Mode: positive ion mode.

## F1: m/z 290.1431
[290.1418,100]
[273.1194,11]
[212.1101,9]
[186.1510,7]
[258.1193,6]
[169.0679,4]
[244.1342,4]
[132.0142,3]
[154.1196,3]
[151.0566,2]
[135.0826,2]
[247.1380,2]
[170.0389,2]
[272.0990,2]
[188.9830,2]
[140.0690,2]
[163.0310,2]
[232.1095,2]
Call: Tentative composition C13H24NO4S+. A better scan would help confirm this. RT 4.7 min.

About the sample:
Species: Mus musculus
Instrument: maXis
Preparation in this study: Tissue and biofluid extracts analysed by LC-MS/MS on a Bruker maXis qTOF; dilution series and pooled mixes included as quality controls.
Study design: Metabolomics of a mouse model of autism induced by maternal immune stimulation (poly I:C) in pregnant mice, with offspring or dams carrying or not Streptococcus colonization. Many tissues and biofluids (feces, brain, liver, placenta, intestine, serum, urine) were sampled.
This injection: material: fetal liver; treatment: saline, no Streptococcus
Data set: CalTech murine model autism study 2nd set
